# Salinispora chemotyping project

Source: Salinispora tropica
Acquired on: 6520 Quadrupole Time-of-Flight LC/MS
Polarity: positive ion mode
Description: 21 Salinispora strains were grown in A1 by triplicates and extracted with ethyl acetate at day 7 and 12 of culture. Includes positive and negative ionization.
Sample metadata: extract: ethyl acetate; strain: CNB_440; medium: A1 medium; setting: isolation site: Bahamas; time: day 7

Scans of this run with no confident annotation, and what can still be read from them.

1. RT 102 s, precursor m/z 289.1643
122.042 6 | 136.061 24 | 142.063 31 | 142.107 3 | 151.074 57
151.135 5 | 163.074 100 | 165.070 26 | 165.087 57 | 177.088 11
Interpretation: Likely formula C10H20N6O4 ([M+H]+, ion C10H21N6O4+). This scan alone may not settle the call. Confidence 0.72.
Possible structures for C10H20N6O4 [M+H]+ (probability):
COCNc1nc(NCOC)nc(N(CO)COC)n1: 24%
COCN(CO)c1nc(N)nc(N(COC)COC)n1: 16%
not listed: 60%
Peak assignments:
m/z 151.074 C7H9N3O+•
m/z 163.074 C8H9N3O+•
m/z 165.087 C5H13N2O4+

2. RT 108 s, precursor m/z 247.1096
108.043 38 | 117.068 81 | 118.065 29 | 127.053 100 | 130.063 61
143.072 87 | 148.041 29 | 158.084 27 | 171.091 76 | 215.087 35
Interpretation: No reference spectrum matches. No confident formula.

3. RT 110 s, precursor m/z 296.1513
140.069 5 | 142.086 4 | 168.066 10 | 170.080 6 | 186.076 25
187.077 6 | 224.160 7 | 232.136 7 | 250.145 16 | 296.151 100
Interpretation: Likely formula C15H21NO5 ([M+H]+, ion C15H22NO5+). Confidence 0.81.
Possible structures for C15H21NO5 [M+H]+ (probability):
CC12OC(=O)C1(C(O)C1C=CCCC1)NC(=O)C2CCO: 17%
CC12OCCC1C(=O)NC2(C(=O)O)C(O)C1C=CCCC1: 7%
not listed: 76%
Peak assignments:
m/z 142.086 C7H12NO2+
m/z 168.066 C8H10NO3+
m/z 170.080 C8H12NO3+
m/z 186.076 C8H12NO4+
m/z 250.145 C14H20NO3+ (loss of CH2O2)
m/z 296.151 C15H22NO5+ precursor

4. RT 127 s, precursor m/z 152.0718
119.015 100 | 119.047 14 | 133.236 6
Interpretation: Tentative composition C8H10NO2+. This scan alone may not settle the call. Much of the strong signal is not assigned to this ion.

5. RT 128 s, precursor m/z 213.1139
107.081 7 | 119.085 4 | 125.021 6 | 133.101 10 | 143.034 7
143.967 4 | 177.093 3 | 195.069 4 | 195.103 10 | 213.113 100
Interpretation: Tentative composition C11H17O4+. The call may need more than this one scan. Confidence 0.62.
Peak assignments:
m/z 119.085 C9H11+ (loss of C2H6O4)
m/z 133.101 C10H13+ (loss of CH4O4)
m/z 143.034 C6H7O4+ (loss of C5H10)
m/z 195.103 C11H15O3+ (loss of H2O)
m/z 213.113 C11H17O4+ precursor

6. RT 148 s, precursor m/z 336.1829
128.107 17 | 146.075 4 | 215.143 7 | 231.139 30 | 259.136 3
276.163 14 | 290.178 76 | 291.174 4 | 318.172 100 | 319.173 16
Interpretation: Tentative composition C18H26NO5+. This scan alone may not settle the call.

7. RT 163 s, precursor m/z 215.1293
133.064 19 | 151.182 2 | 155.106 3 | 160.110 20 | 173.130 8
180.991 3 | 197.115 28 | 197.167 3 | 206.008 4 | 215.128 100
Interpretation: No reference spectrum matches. Formula candidates: C11H19O4+, score 0.90. If right, neutral C11H18O4, [M+H]+. Under C11H19O4+: peaks explained: 197.115 C11H17O3+, 155.106 C9H15O2+, 133.064 C9H9O+.
